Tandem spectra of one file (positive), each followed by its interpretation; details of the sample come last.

spec = Spectrum(id="S1", precursor_charge="1+", precursor_mz=460.2205, peaks=[(107.086,45,"C8H11+"),(146.060,98,"C9H8NO+"),(148.073,248,"C7H11NNaO+"),(168.042,132,"C9H7NNaO+"),(202.084,686,"C10H13NNaO2+"),(203.087,40),(315.168,390,"C16H24N2NaO3+"),(327.167,137,"C17H24N2NaO3+"),(368.222,41,"C23H30NO3+ (loss of C2HN2NaO)"),(460.220,1000,"C25H31N3NaO4+ precursor")])
Best ion formula, uncertain: C25H31N3NaO4+. Estimated probability 0.66. RT = 257 s

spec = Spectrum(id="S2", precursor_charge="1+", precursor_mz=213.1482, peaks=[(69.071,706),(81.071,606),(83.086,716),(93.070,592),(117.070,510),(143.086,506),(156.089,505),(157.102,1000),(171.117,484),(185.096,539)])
By mass alone: 93.070 C7H9+, 83.086 C6H11+. No formula scored well. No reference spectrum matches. RT = 272 s

spec = Spectrum(id="S3", precursor_charge="1+", precursor_mz=323.1838, peaks=[(81.070,103,"C6H9+"),(83.086,114,"C6H11+"),(107.086,111,"C8H11+"),(119.086,100,"C9H11+"),(145.101,111,"C11H13+"),(197.136,113),(231.174,113,"C16H23O+ (loss of C2H4O4)"),(259.169,197,"C17H23O2+ (loss of CH2O2 + H2O)"),(305.174,106,"C18H25O4+ (loss of H2O)"),(323.185,1000,"C18H27O5+ precursor")])
Best ion formula, uncertain: C18H27O5+. A better scan would help confirm this. Estimated probability 0.77. RT = 259 s

spec = Spectrum(id="S4", precursor_charge="1+", precursor_mz=347.2577, peaks=[(109.101,334,"C8H13+"),(147.117,310,"C11H15+"),(161.132,524,"C12H17+"),(219.102,595,"C13H15O3+"),(255.175,310),(255.210,792,"C19H27+ (loss of C3H8O3)"),(283.169,596),(301.179,1000),(305.138,317),(329.247,689)])
Ion formula C22H35O3+; adduct and structure open. Estimated probability 1.00. RT = 270 s

spec = Spectrum(id="S5", precursor_charge="1+", precursor_mz=337.1771, peaks=[(81.070,373,"C6H9+"),(95.086,278,"C7H11+"),(99.081,372,"C6H11O+"),(127.075,613,"C7H11O2+"),(159.117,582,"C12H15+"),(185.132,239,"C14H17+"),(209.133,336,"C16H17+"),(211.148,262,"C16H19+"),(223.147,253,"C17H19+"),(319.242,1000)])
Best ion formula, uncertain: C20H26NaO3+. A better scan would help confirm this. Estimated probability 0.83. RT = 269 s.
Possible structures for C20H26O3 [M+Na]+ (probability): 4-Oxoretinoic acid, CC(C=CC1=C(C)C(=O)CCC1(C)C)=CC=CC(C)=CC(=O)O: 0.26; something else: 0.74

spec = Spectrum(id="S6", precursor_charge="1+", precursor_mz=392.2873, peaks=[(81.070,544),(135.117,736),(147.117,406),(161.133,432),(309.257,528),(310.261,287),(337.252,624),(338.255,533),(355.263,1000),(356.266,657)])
Likely 12-Ketolithocholic acid, CC(CCC(=O)O)C1CCC2C3CCC4CC(O)CCC4(C)C3CC(=O)C12C or a close isomer (C24H38O4, [M+H]+). Likely class: Steroids and steroid derivatives. The selected precursor is its M+1 isotope peak. Estimated probability 0.78. RT = 262 s

spec = Spectrum(id="S7", precursor_charge="1+", precursor_mz=265.1795, peaks=[(56.966,411),(67.055,288,"C5H7+"),(81.071,291,"C6H9+"),(107.086,282,"C8H11+"),(206.114,368),(211.148,299,"C16H19+ (loss of 3 H2O)"),(215.120,394),(224.124,647),(233.130,273),(265.180,1000,"C16H25O3+ precursor")])
Ion formula C16H25O3+; adduct and structure open. Estimated probability 0.96. RT = 273 s

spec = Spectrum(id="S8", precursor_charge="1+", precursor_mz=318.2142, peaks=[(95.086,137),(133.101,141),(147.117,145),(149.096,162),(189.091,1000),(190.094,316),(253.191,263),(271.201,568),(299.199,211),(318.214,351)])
Ion formula C20H29O3+; adduct and structure open. The selected precursor is its M+1 isotope peak. Estimated probability 0.93. RT = 262 s

spec = Spectrum(id="S9", precursor_charge="1+", precursor_mz=319.2419, peaks=[(95.086,148,"C7H11+"),(107.086,139,"C8H11+"),(109.101,215,"C8H13+"),(121.102,152,"C9H13+"),(159.117,144,"C12H15+"),(209.132,228,"C16H17+"),(223.148,218,"C17H19+ (loss of C7H12)"),(273.186,373),(301.181,147),(319.243,1000,"C24H31+ precursor")])
Best ion formula, uncertain: C24H31+. Estimated probability 0.53. RT = 263 s

spec = Spectrum(id="S10", precursor_charge="1+", precursor_mz=431.2770, peaks=[(81.070,149,"C6H9+"),(95.086,141,"C7H11+"),(105.070,117,"C8H9+"),(109.101,141,"C8H13+"),(145.101,140,"C11H13+"),(159.117,137,"C12H15+"),(243.087,119),(288.121,210),(413.303,158),(431.276,1000,"C24H40NaO5+ precursor")])
Ion formula C24H40NaO5+; adduct and structure open. A better scan would help confirm this. Estimated probability 0.96. RT = 258 s

spec = Spectrum(id="S11", precursor_charge="1+", precursor_mz=487.3028, peaks=[(93.071,79,"C7H9+"),(95.086,72,"C7H11+"),(107.086,81,"C8H11+"),(109.102,81,"C8H13+"),(119.085,83,"C9H11+"),(121.102,76),(145.101,96,"C11H13+"),(191.179,77,"C14H23+"),(469.292,141,"C27H42NaO5+ (loss of H2O)"),(487.301,1000,"C27H44NaO6+ precursor")])
C27H44NaO6+; most likely C27H44O6 as [M+Na]+. No structure assigned. Estimated probability 0.73. RT = 273 s.
Possible structures for C27H44O6 [M+Na]+ (probability): Ecdysone, CC(C(O)CCC(C)(C)O)C1CCC2(O)C3=CC(=O)C4CC(O)C(O)CC4(C)C3CCC12C: 0.29; Ponasterone A, CC(C)CCC(O)C(C)(O)C1CCC2(O)C3=CC(=O)C4CC(O)C(O)CC4(C)C3CCC12C: 0.06; 2-Deoxy-20-hydroxyecdysone, CC(C)(O)CCC(O)C(C)(O)C1CCC2(O)C3=CC(=O)C4CC(O)CCC4(C)C3CCC12C: 0.03; something else: 0.62

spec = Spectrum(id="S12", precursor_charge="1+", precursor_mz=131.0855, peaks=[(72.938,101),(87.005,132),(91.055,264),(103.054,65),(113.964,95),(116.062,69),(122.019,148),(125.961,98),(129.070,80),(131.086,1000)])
Mass differences fit C2H4 to 103.054. By mass alone: 129.070 C10H9+, 103.054 C8H7+, 91.055 C7H7+. Possible markers: 91.055 (benzyl or tropylium). No formula scored well. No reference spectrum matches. RT = 273 s

spec = Spectrum(id="S13", precursor_charge="1+", precursor_mz=365.1950, peaks=[(91.055,81,"C7H7+"),(95.086,42,"C7H11+"),(119.086,1000,"C9H11+"),(120.089,111),(244.227,133),(273.186,46,"C18H25O2+ (loss of C2H4O4)"),(283.170,64,"C19H23O2+ (loss of CH6O4)"),(301.180,51,"C19H25O3+ (loss of CH2O2 + H2O)"),(347.184,103),(365.194,260,"C20H29O6+ precursor")])
C20H29O6+; most likely C20H28O6 as [M+H]+. No structure assigned. A better scan would help confirm this. Estimated probability 0.74. RT = 260 s.
Possible structures for C20H28O6 [M+H]+ (probability): Epinodosinol, C=C1C2CC(O)C3C(C2)(C(=O)OC2CCC(C)(C)C4C(O)OCC243)C1O: 0.07; Andrographic acid, C=C1CCC2C(C)(CO)C(O)CCC2(C)C1C=CC(=CC(=O)O)C(=O)O: 0.03; something else: 0.90

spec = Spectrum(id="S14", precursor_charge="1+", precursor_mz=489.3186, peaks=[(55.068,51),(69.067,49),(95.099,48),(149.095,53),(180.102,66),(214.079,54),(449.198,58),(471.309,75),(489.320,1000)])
Best ion formula, uncertain: C27H46NaO6+. RT = 260 s

spec = Spectrum(id="S15", precursor_charge="1+", precursor_mz=341.1726, peaks=[(81.071,125,"C6H9+"),(93.070,106,"C7H9+"),(95.086,134,"C7H11+"),(107.086,127,"C8H11+"),(133.101,132,"C10H13+"),(145.102,171,"C11H13+"),(147.118,119,"C11H15+"),(159.116,131,"C12H15+"),(323.161,1000,"C19H24NaO3+ (loss of H2O)"),(341.172,1000,"C19H26NaO4+ precursor")])
Best ion formula, uncertain: C19H26NaO4+. Another ion of the same compound would help confirm this. Estimated probability 0.60. RT = 260 s

spec = Spectrum(id="S16", precursor_charge="1+", precursor_mz=211.1115, peaks=[(81.070,36,"C6H9+"),(83.086,25),(151.112,67),(155.086,151,"C12H11+ (loss of C3H4O)"),(167.086,35,"C13H11+ (loss of C2H4O)"),(169.101,88,"C13H13+ (loss of C2H2O)"),(183.117,121,"C14H15+ (loss of CO)"),(193.101,178,"C15H13+ (loss of H2O)"),(196.088,122,"C14H12O+•"),(211.112,1000,"C15H15O+ precursor")])
C15H15O+; most likely C15H14O as [M+H]+. No structure assigned. Estimated probability 0.82. RT = 265 s

spec = Spectrum(id="S17", precursor_charge="1+", precursor_mz=379.2985, peaks=[(81.070,148,"C6H9+"),(95.086,147,"C7H11+"),(107.086,156,"C8H11+"),(109.101,284,"C8H13+"),(139.050,739),(145.101,176,"C11H13+"),(197.132,144,"C15H17+"),(253.195,162,"C19H25+"),(361.289,144,"C27H37+ (loss of H2O)"),(379.299,1000,"C27H39O+ precursor")])
Ion formula C27H39O+; adduct and structure open. Estimated probability 1.00. RT = 272 s

spec = Spectrum(id="S18", precursor_charge="1+", precursor_mz=426.3210, peaks=[(95.086,114,"C7H11+"),(119.086,131,"C9H11+"),(145.101,109,"C11H13+"),(147.117,142,"C11H15+"),(159.116,265,"C12H15+"),(161.132,141,"C12H17+"),(337.252,333),(355.263,1000,"C24H35O2+ (loss of H9NO3)"),(356.265,156),(373.274,329,"C24H37O3+ (loss of 2 H2O + NH3)")])
[M+NH4]+ of C24H40O5, probably Muricholic acid, CC(CCC(=O)O)C1CCC2C3C(O)C(O)C4CC(O)CCC4(C)C3CCC12C. Likely class: Steroids and steroid derivatives. Estimated probability 0.73. RT = 273 s.
Possible structures for C24H40O5 [M+NH4]+ (probability): Muricholic acid, CC(CCC(=O)O)C1CCC2C3C(O)C(O)C4CC(O)CCC4(C)C3CCC12C: 0.73; CC(CCC(=O)O)C1CCC2C3C(O)CC4CC(O)CCC4(C)C3C(O)CC12C: 0.05; something else: 0.22

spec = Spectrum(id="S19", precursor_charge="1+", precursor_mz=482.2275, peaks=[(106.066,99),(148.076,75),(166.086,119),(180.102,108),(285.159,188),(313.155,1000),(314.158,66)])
By mass alone: 166.086 C9H12NO2+, 106.066 C7H8N+. Ranked ion formulas (unconfirmed): C22H38NNaO7P+, score 0.26. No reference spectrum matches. RT = 257 s

spec = Spectrum(id="S20", precursor_charge="1+", precursor_mz=321.2056, peaks=[(58.066,440),(91.055,1000,"C7H7+"),(119.086,976,"C9H11+"),(149.096,663,"C10H13O+"),(159.117,336,"C12H15+"),(180.102,378),(228.232,376),(257.191,417,"C18H25O+ (loss of CH2O2 + H2O)"),(303.195,380,"C19H27O3+ (loss of H2O)"),(321.206,477,"C19H29O4+ precursor")])
C19H29O4+; most likely C19H28O4 as [M+H]+. No structure assigned. Estimated probability 0.73. RT = 271 s

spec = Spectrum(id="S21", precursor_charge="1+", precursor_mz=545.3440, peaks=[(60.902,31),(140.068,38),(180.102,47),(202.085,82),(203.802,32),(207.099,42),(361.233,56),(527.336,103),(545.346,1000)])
Best ion formula, uncertain: C30H50NaO7+. RT = 263 s

spec = Spectrum(id="S22", precursor_charge="1+", precursor_mz=399.2275, peaks=[(107.049,317,"C7H7O+"),(108.081,176,"C7H10N+"),(126.092,55,"C7H12NO+"),(150.091,141,"C9H12NO+"),(168.102,1000,"C9H14NO2+"),(169.105,59),(274.144,144,"C16H20NO3+"),(275.175,144,"C16H23N2O2+"),(293.186,393,"C16H25N2O3+")])
C23H31N2O4+; most likely C23H30N2O4 as [M+H]+. No structure assigned. Estimated probability 0.85. RT = 258 s

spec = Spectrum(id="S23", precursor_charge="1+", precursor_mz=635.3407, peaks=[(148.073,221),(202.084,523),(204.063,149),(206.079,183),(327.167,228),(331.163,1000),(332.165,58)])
Ranked ion formulas (unconfirmed): C33H48N4NaO7+, score 0.13. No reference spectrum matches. RT = 258 s

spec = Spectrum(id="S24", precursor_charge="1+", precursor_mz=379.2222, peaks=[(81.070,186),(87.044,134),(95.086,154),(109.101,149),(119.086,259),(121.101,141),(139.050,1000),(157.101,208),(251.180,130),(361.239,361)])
By mass alone: 157.101 C12H13+, 139.050 C6H7N2O2+, 121.101 C9H13+, 119.086 C9H11+, 109.101 C8H13+, 95.086 C7H11+, 87.044 C4H7O2+, 81.070 C6H9+. No formula scored well. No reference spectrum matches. RT = 260 s

spec = Spectrum(id="S25", precursor_charge="1+", precursor_mz=357.2043, peaks=[(95.086,114,"C7H11+"),(107.086,128,"C8H11+"),(145.101,114,"C11H13+"),(159.117,143,"C12H15+"),(160.120,119),(161.132,104,"C12H17+"),(338.180,249),(338.255,121),(339.191,275),(357.202,1000,"C20H30NaO4+ precursor")])
C20H30NaO4+; most likely C20H30O4 as [M+Na]+. No structure assigned. A better scan would help confirm this. Estimated probability 0.72. RT = 267 s

spec = Spectrum(id="S26", precursor_charge="1+", precursor_mz=272.1278, peaks=[(95.086,91,"C7H11+"),(107.086,73,"C8H11+"),(145.101,130,"C11H13+"),(147.117,110,"C11H15+"),(159.117,99,"C12H15+"),(171.117,86,"C13H15+"),(185.132,77,"C14H17+ (loss of C2HNO3)"),(253.195,141),(254.117,74,"C16H16NO2+ (loss of H2O)"),(272.128,1000,"C16H18NO3+ precursor")])
C16H18NO3+; most likely C16H17NO3 as [M+H]+. No structure assigned. Estimated probability 0.72. RT = 268 s

spec = Spectrum(id="S27", precursor_charge="1+", precursor_mz=347.1844, peaks=[(107.086,222,"C8H11+"),(109.101,143,"C8H13+"),(168.065,162),(179.070,140,"C10H11O3+"),(180.102,682),(255.174,290,"C18H23O+ (loss of C2H4O4)"),(283.169,447,"C19H23O2+ (loss of CH2O2 + H2O)"),(301.179,623,"C19H25O3+ (loss of CH2O2)"),(329.176,174,"C20H25O4+ (loss of H2O)"),(347.184,1000,"C20H27O5+ precursor")])
Best ion formula, uncertain: C20H27O5+. Estimated probability 0.82. RT = 268 s.
Possible structures for C20H26O5 [M+H]+ (probability): C=C1CC23CC1CCC2C12CCC(C)(O)C(C)(C(=O)O1)C2C3C(=O)O: 0.05; CC1CC2OC(=O)C3(C)CCCC(C)(C23)C12CC(=O)C1(C=COC1)O2: 0.03; C=C1CC23CC1CC(=O)C2C1(C)CCCC(C)(C(=O)O)C1C3C(=O)O: 0.03; something else: 0.89

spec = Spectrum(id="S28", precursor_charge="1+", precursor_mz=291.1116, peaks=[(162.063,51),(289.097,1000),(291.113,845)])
No formula scored well. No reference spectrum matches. RT = 263 s

spec = Spectrum(id="S29", precursor_charge="1+", precursor_mz=661.3195, peaks=[(140.068,98,"C5H11NNaO2+"),(148.073,173,"C7H11NNaO+"),(180.103,74,"C10H14NO2+"),(202.084,713,"C10H13NNaO2+"),(315.167,525),(327.168,146,"C17H24N2NaO3+"),(357.142,1000,"C17H22N2NaO5+"),(358.145,86),(366.145,62,"C20H20N3O4+"),(369.141,102,"C15H21N4O7+")])
C34H46N4NaO8+; most likely C34H46N4O8 as [M+Na]+. No structure assigned. Estimated probability 0.70. RT = 267 s

spec = Spectrum(id="S30", precursor_charge="1+", precursor_mz=301.1408, peaks=[(109.102,39,"C8H13+"),(123.117,26,"C9H15+"),(133.101,43,"C10H13+"),(134.068,25),(147.117,46,"C11H15+"),(199.148,32,"C15H19+"),(254.198,28),(255.211,121),(283.130,29,"C16H20NaO3+ (loss of H2O)"),(301.141,1000,"C16H22NaO4+ precursor")])
C16H22NaO4+; most likely C16H22O4 as [M+Na]+. No structure assigned. Estimated probability 0.80. RT = 256 s

spec = Spectrum(id="S31", precursor_charge="1+", precursor_mz=419.1936, peaks=[(109.101,82,"C8H13+"),(130.067,54),(148.073,125,"C7H11NNaO+"),(188.067,61,"C9H11NNaO2+"),(189.076,55),(294.109,714,"C16H17NNaO3+"),(313.152,959,"C16H22N2NaO3+"),(314.156,97),(401.229,148),(419.194,1000,"C23H28N2NaO4+ precursor")])
C23H28N2NaO4+; most likely C23H28N2O4 as [M+Na]+. No structure assigned. A better scan would help confirm this. Estimated probability 0.75. RT = 268 s

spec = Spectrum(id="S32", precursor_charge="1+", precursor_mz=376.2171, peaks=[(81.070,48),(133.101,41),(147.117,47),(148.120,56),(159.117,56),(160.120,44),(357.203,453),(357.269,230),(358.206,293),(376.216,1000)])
C20H32NaO5+; most likely C20H32O5 as [M+Na]+. No structure assigned. The selected precursor is its M+1 isotope peak. Estimated probability 0.74. RT = 271 s

spec = Spectrum(id="S33", precursor_charge="1+", precursor_mz=549.3418, peaks=[(299.175,400,"C18H23N2O2+"),(300.183,1000,"C18H24N2O2+•"),(301.188,145),(424.259,120,"C25H34N3O3+"),(425.268,93),(426.273,45),(549.341,324,"C32H45N4O4+ precursor")])
C32H45N4O4+; most likely C32H44N4O4 as [M+H]+. No structure assigned. A better scan would help confirm this. Estimated probability 0.86. RT = 257 s

spec = Spectrum(id="S34", precursor_charge="1+", precursor_mz=377.1932, peaks=[(81.071,49,"C6H9+"),(95.086,87,"C7H11+"),(107.086,45,"C8H11+"),(129.070,114,"C10H9+"),(131.086,46,"C10H11+"),(169.101,108,"C13H13+"),(358.206,228),(358.273,68),(359.216,109),(377.192,1000,"C19H30NaO6+ precursor")])
Best ion formula, uncertain: C19H30NaO6+. Another ion of the same compound would help confirm this. Estimated probability 0.85. RT = 270 s

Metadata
Sample origin: Rattus norvegicus
Instrument: Q Exactive
Run details: treatment: control diet; latitude and longitude as deposited: 42.06 N, 87.67 W; material: feces; extract: methanol-water methanol-water (1:1); method: C18 reverse phase, positive mode, Q Exactive; strain: Sprague Dawley; time: time point 2
Data set: ONR Primary - Stool and Plasma
Repository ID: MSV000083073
